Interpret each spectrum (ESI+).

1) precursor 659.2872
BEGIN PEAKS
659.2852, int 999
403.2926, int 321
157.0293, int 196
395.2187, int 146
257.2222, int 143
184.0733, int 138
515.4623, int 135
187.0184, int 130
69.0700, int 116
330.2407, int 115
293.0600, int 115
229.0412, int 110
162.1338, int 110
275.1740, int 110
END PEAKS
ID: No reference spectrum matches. No confident formula. Small ions: 69.0700 C5H9+. RT 426 s.

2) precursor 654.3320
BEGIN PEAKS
637.3028, int 999 C33H51O8P2+ (loss of NH3)
638.3060, int 537
581.2390, int 196 C29H43O8P2+ (loss of C4H11N)
163.0961, int 92 C7H15O4+
639.3095, int 62
167.0605, int 61
295.1062, int 58 C8H25O7P2+
134.0891, int 58
291.0839, int 52
637.7587, int 45
468.3369, int 45
227.1256, int 41
147.0794, int 39
166.0699, int 38
END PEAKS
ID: C33H54NO8P2+; most likely C33H50O8P2 as [M+NH4]+. No structure assigned. A better scan would help confirm this. Estimated probability 0.70. RT 426 s.
Structure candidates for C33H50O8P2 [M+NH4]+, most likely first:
  CC(C)(C)c1ccc(OP2(=O)OCC3(CO2)COP(=O)(Oc2ccc(C(C)(C)C)cc2C(C)(C)C)OC3)c(C(C)(C)C)c1 0.29
  none of these 0.71

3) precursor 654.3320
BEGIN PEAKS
525.1788, int 999 C25H35O8P2+
57.0696, int 897 C4H9+
581.2419, int 861 C29H43O8P2+ (loss of C4H11N)
582.2432, int 390
337.0242, int 262
393.0832, int 230 C15H23O8P2+
469.1119, int 230
147.1146, int 194
526.1844, int 173
121.1032, int 160
83.0481, int 117 C5H7O+
231.2126, int 108
86.0964, int 106
135.0802, int 101 C9H11O+
END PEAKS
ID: C33H54NO8P2+; most likely C33H50O8P2 as [M+NH4]+. No structure assigned. Estimated probability 0.72. RT 426 s.
Structure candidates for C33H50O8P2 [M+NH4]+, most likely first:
  CC(C)(C)c1ccc(OP2(=O)OCC3(CO2)COP(=O)(Oc2ccc(C(C)(C)C)cc2C(C)(C)C)OC3)c(C(C)(C)C)c1 0.46
  none of these 0.54

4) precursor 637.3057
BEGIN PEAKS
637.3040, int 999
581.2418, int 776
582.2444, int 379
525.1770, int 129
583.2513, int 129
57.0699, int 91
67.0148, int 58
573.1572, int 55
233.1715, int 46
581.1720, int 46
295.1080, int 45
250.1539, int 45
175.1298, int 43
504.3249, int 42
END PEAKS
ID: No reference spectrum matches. No confident formula. Mass differences fit C4H8 to 581.2418. Small ions: 57.0699 C4H9+. RT 426 s.

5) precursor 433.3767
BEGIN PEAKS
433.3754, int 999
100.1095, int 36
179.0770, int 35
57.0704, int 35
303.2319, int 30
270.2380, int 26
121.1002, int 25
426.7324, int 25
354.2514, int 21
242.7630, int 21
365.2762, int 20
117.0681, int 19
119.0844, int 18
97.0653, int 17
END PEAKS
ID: Composition C25H50N2NaO2+; not identified further. This ion alone may not settle the call. RT 427 s.

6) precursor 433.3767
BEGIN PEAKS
157.0998, int 999 C12H13+
89.0593, int 968
79.0553, int 928
117.0685, int 851 C9H9+
216.0759, int 723
130.0631, int 591
83.0832, int 509
69.0437, int 453 C3H5N2+
69.0705, int 453 C5H9+
57.0707, int 446 C4H9+
81.0702, int 350 C6H9+
155.0271, int 318
188.1165, int 198
131.0866, int 195
END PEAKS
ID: Tentative composition C25H50N2NaO2+. This ion alone may not settle the call. Estimated probability 0.90. RT 427 s.

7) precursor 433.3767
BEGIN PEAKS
79.0548, int 999 C6H7+
105.0688, int 867 C8H9+
96.0799, int 703 C6H10N+
149.0212, int 574
198.1272, int 530
157.0853, int 428
195.1132, int 423
226.0520, int 367
256.2060, int 353
83.0474, int 325
112.9985, int 310
78.0455, int 203 C6H6+•
207.1137, int 200
270.2409, int 190 C16H32NO2+
END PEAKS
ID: Tentative composition C25H50N2NaO2+. This ion alone may not settle the call. Estimated probability 0.85. RT 428 s.

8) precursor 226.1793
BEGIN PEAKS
77.0384, int 999 C6H5+
55.0542, int 416 C4H7+
67.0522, int 321
55.0181, int 223 C3H3O+
79.0530, int 204 C6H7+
65.0393, int 178 C5H5+
111.0199, int 177
141.0694, int 168
78.0427, int 70
END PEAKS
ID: Tentative composition C13H24NO2+. Estimated probability 0.57. RT 428 s.

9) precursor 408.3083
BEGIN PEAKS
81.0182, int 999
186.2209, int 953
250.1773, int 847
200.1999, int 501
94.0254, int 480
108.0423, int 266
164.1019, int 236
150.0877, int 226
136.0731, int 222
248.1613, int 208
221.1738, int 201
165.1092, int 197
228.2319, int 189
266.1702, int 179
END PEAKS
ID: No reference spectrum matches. No confident formula. RT 429 s.

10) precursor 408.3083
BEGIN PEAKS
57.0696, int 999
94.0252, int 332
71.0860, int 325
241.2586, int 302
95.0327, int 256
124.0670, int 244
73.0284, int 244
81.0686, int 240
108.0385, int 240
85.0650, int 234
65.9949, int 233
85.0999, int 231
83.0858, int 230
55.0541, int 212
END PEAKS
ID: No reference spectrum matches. No confident formula. Small ions: 85.0650 C5H9O+, 83.0858 C6H11+, 73.0284 C3H5O2+, 71.0860 C5H11+, 57.0696 C4H9+, 55.0541 C4H7+. RT 429 s.

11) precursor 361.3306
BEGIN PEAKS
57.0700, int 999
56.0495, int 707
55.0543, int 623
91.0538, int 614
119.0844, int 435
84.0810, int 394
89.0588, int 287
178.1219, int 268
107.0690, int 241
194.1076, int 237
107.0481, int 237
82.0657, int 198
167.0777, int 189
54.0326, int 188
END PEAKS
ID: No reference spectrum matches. No confident formula. Small ions: 119.0844 C9H11+, 107.0690 C4H11O3+, 91.0538 C7H7+, 89.0588 C4H9O2+, 84.0810 C5H10N+, 82.0657 C5H8N+, 57.0700 C4H9+, 56.0495 C3H6N+, 55.0543 C4H7+. Possible markers: 91.0538 (benzyl or tropylium), 89.0588 (polyethylene glycol unit), 84.0810 (lysine or pipecolate immonium). RT 429 s.

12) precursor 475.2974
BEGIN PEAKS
363.1716, int 999 C20H28O4P+
307.1077, int 392 C16H20O4P+
133.0859, int 332
419.2336, int 206 C24H36O4P+ (loss of C4H8)
364.1751, int 161
460.2866, int 131
89.0590, int 113
63.0630, int 102
446.3259, int 101
101.0491, int 77
123.1158, int 72 C9H15+
251.0477, int 63
459.2736, int 62
421.2341, int 55
END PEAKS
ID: C28H44O4P+; most likely C28H43O4P as [M+H]+. No structure assigned. Likely class: Organic phosphoric acids and derivatives. Estimated probability 0.71. RT 430 s.
Structure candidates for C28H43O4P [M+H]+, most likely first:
  CC(C)(C)CC(C)(C)c1ccc(OP(=O)(O)Oc2ccc(C(C)(C)CC(C)(C)C)cc2)cc1 0.37
  bis(2,4-ditert-butylphenyl) hydrogen phosphate, CC(C)(C)c1ccc(OP(=O)(O)Oc2ccc(C(C)(C)C)cc2C(C)(C)C)c(C(C)(C)C)c1 0.09
  bis(4-octylphenyl) hydrogen phosphate, CCCCCCCCc1ccc(OP(=O)(O)Oc2ccc(CCCCCCCC)cc2)cc1 0.04
  CC(C)(C)CC(C)(C)c1ccccc1OP(=O)(O)Oc1ccccc1C(C)(C)CC(C)(C)C 0.03
  none of these 0.47

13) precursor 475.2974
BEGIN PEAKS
251.0461, int 999 C12H12O4P+
57.0695, int 264 C4H9+
89.0580, int 243
307.1090, int 183 C16H20O4P+
82.0732, int 122
95.0834, int 119
93.0785, int 104
119.0840, int 103
58.0734, int 103
81.0700, int 96 C6H9+
69.0697, int 89 C5H9+
252.0483, int 85
253.0515, int 84
71.0858, int 83 C5H11+
END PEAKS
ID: Tentative composition C28H44O4P+. Likely class: Organic phosphoric acids and derivatives. Estimated probability 0.58. RT 430 s.
Structure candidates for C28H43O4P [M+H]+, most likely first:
  14-methylpentadecyl diphenyl phosphate, CC(C)CCCCCCCCCCCCCOP(=O)(Oc1ccccc1)Oc1ccccc1 0.08
  CC(C)(C)CC(C)(C)c1ccc(OP(=O)(O)Oc2ccc(C(C)(C)CC(C)(C)C)cc2)cc1 0.07
  bis(4-octylphenyl) hydrogen phosphate, CCCCCCCCc1ccc(OP(=O)(O)Oc2ccc(CCCCCCCC)cc2)cc1 0.03
  2-hexyldecyl diphenyl phosphate, CCCCCCCCC(CCCCCC)COP(=O)(Oc1ccccc1)Oc1ccccc1 0.03
  none of these 0.79

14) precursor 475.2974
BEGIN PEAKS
57.0704, int 999 C4H9+
77.0388, int 289 C6H5+
251.0449, int 155 C12H12O4P+
91.0536, int 120 C7H7+
160.0753, int 119
145.0846, int 116
119.9766, int 111
107.0829, int 98
215.0252, int 98
253.0540, int 76
144.0876, int 73
252.0484, int 73
97.0631, int 68
171.1134, int 65
END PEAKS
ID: Tentative composition C28H44O4P+. A better scan would help confirm this. Estimated probability 0.75. RT 430 s.
Structure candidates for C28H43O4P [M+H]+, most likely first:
  CC(C)(C)CC(C)(C)c1ccc(OP(=O)(O)Oc2ccc(C(C)(C)CC(C)(C)C)cc2)cc1 0.28
  bis(4-octylphenyl) hydrogen phosphate, CCCCCCCCc1ccc(OP(=O)(O)Oc2ccc(CCCCCCCC)cc2)cc1 0.08
  bis(2,4-ditert-butylphenyl) hydrogen phosphate, CC(C)(C)c1ccc(OP(=O)(O)Oc2ccc(C(C)(C)C)cc2C(C)(C)C)c(C(C)(C)C)c1 0.04
  none of these 0.60

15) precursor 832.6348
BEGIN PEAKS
89.0592, int 999 C4H9O2+
71.0860, int 372 C5H11+
57.0698, int 315 C4H9+
133.0856, int 206 C6H13O3+
73.0652, int 204 C4H9O+
85.1014, int 192 C6H13+
117.0897, int 142 C6H13O2+
177.1112, int 136 C8H17O4+
145.1228, int 122
101.0967, int 119
189.1477, int 94 C10H21O3+
90.0622, int 76
58.0735, int 70
55.0540, int 64 C4H7+
END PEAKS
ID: Tentatively CCCCCCCCCCCCCCCCOCCOCCOCCOCCOCCOCCOCCOCCOCCOCCOCCOCCOCCO or a related isomer (C42H86O14, [M+NH4]+). A better scan would help confirm this. Estimated probability 0.62. RT 430 s.
Structure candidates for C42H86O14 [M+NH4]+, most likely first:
  CCCCCCCCCCCCCCCCOCCOCCOCCOCCOCCOCCOCCOCCOCCOCCOCCOCCOCCO 0.62
  none of these 0.38

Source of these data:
Organism or sample type: Tunicata
Acquired on: 6545 Q-TOF LC/MS
Preparation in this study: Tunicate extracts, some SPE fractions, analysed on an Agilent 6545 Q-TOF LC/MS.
Method: Agilent 6545 Q-TOF LC/MS
Material: tunicate
Title: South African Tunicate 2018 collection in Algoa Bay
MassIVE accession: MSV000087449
